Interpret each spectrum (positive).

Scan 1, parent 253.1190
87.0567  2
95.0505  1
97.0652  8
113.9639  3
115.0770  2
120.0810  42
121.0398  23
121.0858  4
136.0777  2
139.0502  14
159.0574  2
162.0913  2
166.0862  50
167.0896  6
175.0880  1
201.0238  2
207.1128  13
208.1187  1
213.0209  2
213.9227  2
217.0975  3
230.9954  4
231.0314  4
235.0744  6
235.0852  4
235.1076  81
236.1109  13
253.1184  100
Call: Likely formula C12H16N2O4 ([M+H]+, ion C12H17N2O4+). Observed at 45 s.
Annotated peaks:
97.0652 C6H9O+
120.0810 C8H10N+
121.0398 C6H5N2O+
139.0502 C6H7N2O2+
166.0862 C9H12NO2+ (loss of C3H5NO2)
207.1128 C11H15N2O2+ (loss of CH2O2)
235.1076 C12H15N2O3+ (loss of H2O)
253.1184 C12H17N2O4+ precursor

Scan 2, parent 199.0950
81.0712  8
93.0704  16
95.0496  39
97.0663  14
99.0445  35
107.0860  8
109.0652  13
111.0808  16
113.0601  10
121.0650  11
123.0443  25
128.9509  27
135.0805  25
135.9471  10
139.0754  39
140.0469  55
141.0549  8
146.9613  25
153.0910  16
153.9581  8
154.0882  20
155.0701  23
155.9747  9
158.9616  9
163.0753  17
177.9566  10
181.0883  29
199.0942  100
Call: Low-mass fragments fit 141.0549 C7H9O3+, 135.0805 C9H11O+, 123.0443 C7H7O2+, 121.0650 C8H9O+, 113.0601 C6H9O2+, 111.0808 C7H11O+, 109.0652 C7H9O+, 107.0860 C8H11+, 99.0445 C5H7O2+, 95.0496 C6H7O+, 93.0704 C7H9+. Observed at 43 s.

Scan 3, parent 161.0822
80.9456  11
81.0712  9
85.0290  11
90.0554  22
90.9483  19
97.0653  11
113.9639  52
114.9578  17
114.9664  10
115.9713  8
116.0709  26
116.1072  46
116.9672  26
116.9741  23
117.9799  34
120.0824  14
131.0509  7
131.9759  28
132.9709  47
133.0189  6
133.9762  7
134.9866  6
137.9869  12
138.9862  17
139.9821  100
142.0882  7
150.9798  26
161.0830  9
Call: Likely inorganic or metal-containing ion. A better scan would help confirm this. Observed at 31 s.

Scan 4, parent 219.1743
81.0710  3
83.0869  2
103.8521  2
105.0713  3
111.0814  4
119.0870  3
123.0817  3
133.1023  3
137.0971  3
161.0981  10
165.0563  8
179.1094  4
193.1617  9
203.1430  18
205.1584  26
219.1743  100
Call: Best ion formula, uncertain: C15H23O+. Observed at 27 s.
Annotated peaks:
111.0814 C7H11O+
137.0971 C9H13O+ (loss of C6H10)
203.1430 C14H19O+ (loss of CH4)
205.1584 C14H21O+ (loss of CH2)
219.1743 C15H23O+ precursor
Candidates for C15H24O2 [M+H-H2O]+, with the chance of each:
0.50 3,5-Di-tert-butyl-4-hydroxybenzyl alcohol, CC(C)(C)c1cc(CO)cc(C(C)(C)C)c1O
0.07 2,6-di-tert-butyl-4-methoxyphenol, COc1cc(C(C)(C)C)c(O)c(C(C)(C)C)c1
0.03 2,5-Di-tert-butyl-4-methoxyphenol, COc1cc(C(C)(C)C)c(O)cc1C(C)(C)C
0.40 something else

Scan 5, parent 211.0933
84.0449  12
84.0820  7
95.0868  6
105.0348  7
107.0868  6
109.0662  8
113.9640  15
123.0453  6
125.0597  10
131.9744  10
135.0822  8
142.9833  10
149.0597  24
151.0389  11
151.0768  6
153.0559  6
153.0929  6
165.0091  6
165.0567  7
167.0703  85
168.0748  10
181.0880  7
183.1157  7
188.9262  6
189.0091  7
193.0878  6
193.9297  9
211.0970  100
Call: Unknown. Observed at 45 s.

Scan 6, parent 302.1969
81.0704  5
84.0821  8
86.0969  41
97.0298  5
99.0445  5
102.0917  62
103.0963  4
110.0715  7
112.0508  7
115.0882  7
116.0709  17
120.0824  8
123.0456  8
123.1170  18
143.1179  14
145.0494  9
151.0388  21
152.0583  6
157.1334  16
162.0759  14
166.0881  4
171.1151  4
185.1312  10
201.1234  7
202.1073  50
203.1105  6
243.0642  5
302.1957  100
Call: Best ion formula, uncertain: C15H28NO5+. Observed at 35 s.
Annotated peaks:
81.0704 C6H9+
86.0969 C5H12N+
99.0445 C5H7O2+
102.0917 C5H12NO+
116.0709 C5H10NO2+
123.1170 C9H15+
145.0494 C6H9O4+
151.0388 C8H7O3+
162.0759 C6H12NO4+
202.1073 C9H16NO4+
302.1957 C15H28NO5+ precursor
Candidates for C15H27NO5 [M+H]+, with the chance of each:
0.41 CC1(C)CC(O)CC(C)(C)N1CCOC(=O)CCC(=O)O
0.08 CC1(C)CC(OC(=O)CCC(=O)O)CC(C)(C)N1CCO
0.51 something else

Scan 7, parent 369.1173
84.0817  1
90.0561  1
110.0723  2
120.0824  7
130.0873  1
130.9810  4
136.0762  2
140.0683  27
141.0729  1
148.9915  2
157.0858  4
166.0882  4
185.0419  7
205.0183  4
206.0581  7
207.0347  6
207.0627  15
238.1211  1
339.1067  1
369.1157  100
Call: Reads as magnesium adduct ion (MgC14H22N4O4Cl+). Observed at 44 s.

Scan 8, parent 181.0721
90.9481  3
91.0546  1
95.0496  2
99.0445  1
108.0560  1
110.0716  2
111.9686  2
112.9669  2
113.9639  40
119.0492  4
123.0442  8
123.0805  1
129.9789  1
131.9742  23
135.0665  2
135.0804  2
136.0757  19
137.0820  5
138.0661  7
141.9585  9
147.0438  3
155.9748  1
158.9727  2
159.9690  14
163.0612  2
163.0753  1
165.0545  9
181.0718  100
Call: Ion formula C7H9N4O2+; adduct and structure open. Observed at 37 s.

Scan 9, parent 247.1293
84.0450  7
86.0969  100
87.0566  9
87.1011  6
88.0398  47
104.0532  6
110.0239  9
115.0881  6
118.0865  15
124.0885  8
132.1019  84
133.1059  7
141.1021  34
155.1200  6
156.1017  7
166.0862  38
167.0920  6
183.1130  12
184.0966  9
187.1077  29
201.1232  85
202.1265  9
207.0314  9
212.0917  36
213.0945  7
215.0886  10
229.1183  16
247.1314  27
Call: Likely formula C10H18N2O5 ([M+H]+, ion C10H19N2O5+). Likely class: Carboxylic acids and derivatives. Observed at 40 s.
Annotated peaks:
84.0450 C4H6NO+
86.0969 C5H12N+
88.0398 C3H6NO2+
110.0239 C5H4NO2+
118.0865 C5H12NO2+
132.1019 C6H14NO2+
141.1021 C7H13N2O+
156.1017 C8H14NO2+ (loss of C2H5NO3)
166.0862 C9H12NO2+ (loss of CH7NO3)
183.1130 C9H15N2O2+ (loss of CH2O2 + H2O)
184.0966 C9H14NO3+ (loss of CH5NO2)
187.1077 C8H15N2O3+ (loss of C2H4O2)
201.1232 C9H17N2O3+ (loss of CH2O2)
212.0917 C10H14NO4+ (loss of H2O + NH3)
229.1183 C10H17N2O4+ (loss of H2O)
247.1314 C10H19N2O5+ precursor
Candidates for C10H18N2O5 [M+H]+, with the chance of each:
0.30 aspartylleucine, CC(C)CC(NC(=O)C(N)CC(=O)O)C(=O)O
0.23 Asp-Ile, CCC(C)C(NC(=O)C(N)CC(=O)O)C(=O)O
0.47 something else

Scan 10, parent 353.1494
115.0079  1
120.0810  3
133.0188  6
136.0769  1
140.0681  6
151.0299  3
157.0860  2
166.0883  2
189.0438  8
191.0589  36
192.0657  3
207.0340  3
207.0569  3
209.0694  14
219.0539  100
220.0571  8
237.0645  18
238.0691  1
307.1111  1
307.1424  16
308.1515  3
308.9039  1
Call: Formula candidates: C12H25N4O6S+, score 0.26. Observed at 44 s.

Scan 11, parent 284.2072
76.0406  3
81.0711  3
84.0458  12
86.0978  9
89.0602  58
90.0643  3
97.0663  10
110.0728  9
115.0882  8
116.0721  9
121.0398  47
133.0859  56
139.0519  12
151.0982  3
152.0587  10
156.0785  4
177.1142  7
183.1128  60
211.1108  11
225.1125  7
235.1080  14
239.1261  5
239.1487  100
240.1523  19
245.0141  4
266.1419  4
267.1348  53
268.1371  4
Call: Ion formula C12H30NO6+; adduct and structure open. A better scan would help confirm this. Observed at 43 s.

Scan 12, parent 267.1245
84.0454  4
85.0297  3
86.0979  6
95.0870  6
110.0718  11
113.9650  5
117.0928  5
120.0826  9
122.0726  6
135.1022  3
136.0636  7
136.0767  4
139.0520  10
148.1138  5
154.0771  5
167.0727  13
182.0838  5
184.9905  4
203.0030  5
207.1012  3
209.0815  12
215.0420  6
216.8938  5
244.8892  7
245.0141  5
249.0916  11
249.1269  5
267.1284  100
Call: Low-mass fragments fit 135.1022 C6H15O3+. Observed at 45 s.

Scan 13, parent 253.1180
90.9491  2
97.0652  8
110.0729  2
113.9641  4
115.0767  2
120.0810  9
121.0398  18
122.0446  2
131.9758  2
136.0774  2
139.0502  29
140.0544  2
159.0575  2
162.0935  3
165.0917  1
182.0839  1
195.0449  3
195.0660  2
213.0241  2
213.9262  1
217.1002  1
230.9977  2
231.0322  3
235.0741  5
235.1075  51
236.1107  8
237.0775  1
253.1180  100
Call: Best ion formula, uncertain: C12H17N2O4+. Observed at 39 s.
Annotated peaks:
97.0652 C6H9O+
120.0810 C8H10N+
121.0398 C6H5N2O+
139.0502 C6H7N2O2+
235.1075 C12H15N2O3+ (loss of H2O)
253.1180 C12H17N2O4+ precursor

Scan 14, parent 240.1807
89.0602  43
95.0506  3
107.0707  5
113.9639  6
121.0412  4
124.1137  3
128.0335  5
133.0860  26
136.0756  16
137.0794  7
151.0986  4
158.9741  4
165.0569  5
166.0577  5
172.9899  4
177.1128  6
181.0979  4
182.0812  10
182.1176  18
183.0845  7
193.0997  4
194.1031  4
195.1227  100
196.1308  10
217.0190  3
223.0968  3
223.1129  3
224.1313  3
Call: Likely formula C10H22O5 ([M+NH4]+, ion C10H26NO5+). A better scan would help confirm this. Observed at 33 s.
Annotated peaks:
89.0602 C4H9O2+
107.0707 C4H11O3+
177.1128 C8H17O4+ (loss of C2H9NO)
195.1227 C8H19O5+ (loss of C2H7N)
Candidates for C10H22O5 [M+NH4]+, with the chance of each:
0.27 3,6,9,12-Tetraoxatetradecan-1-ol, CCOCCOCCOCCOCCO
0.73 something else

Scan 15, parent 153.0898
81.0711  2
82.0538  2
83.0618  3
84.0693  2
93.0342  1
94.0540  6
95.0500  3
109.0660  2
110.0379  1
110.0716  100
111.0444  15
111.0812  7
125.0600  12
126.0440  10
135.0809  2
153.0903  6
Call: Likely formula C9H12O2 ([M+H]+, ion C9H13O2+). Observed at 26 s.

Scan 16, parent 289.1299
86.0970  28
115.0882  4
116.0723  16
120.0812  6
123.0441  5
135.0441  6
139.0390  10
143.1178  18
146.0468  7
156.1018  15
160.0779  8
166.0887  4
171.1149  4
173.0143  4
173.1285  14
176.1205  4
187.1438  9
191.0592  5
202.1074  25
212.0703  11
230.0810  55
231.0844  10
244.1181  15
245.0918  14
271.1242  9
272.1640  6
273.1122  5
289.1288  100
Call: Ion formula C14H17N4O3+; adduct and structure open. A better scan would help confirm this. Observed at 36 s.
Annotated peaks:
86.0970 C5H12N+
120.0812 C8H10N+
123.0441 C7H7O2+
135.0441 C8H7O2+
139.0390 C7H7O3+
146.0468 C8H6N2O+•
156.1018 C8H14NO2+
212.0703 C13H10NO2+ (loss of CH7N3O)
230.0810 C13H12NO3+ (loss of CH5N3)
245.0918 C13H13N2O3+ (loss of CH4N2)
289.1288 C14H17N4O3+ precursor

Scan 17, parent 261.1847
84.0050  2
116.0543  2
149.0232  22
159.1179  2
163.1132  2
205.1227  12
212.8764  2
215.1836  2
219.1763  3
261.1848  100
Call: Best ion formula, uncertain: C17H25O2+. The call may need more than this one scan. Observed at 30 s.

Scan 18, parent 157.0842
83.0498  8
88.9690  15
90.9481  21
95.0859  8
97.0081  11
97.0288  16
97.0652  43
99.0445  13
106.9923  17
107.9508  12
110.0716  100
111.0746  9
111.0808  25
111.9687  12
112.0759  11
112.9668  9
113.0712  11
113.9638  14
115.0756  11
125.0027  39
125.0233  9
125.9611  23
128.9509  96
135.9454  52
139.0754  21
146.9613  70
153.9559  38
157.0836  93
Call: Best ion formula, uncertain: C6H14NaO3+. The call may need more than this one scan. Some main peaks are unassigned, so the spectrum may be mixed. Observed at 33 s.

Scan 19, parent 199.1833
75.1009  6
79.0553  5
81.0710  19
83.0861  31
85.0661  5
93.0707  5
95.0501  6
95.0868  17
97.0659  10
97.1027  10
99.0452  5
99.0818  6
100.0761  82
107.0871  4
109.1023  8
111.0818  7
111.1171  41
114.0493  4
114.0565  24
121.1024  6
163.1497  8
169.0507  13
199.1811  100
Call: No annotation. Observed at 27 s.

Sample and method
Organism: Homo sapiens
MS platform: Q Exactive
Preparation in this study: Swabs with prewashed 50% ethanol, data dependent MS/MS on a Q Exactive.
Extract: 50% ethanol swab
Material: skin or object surface swab
Data set: MS Group 4 Person 4.1 through 4.4
MassIVE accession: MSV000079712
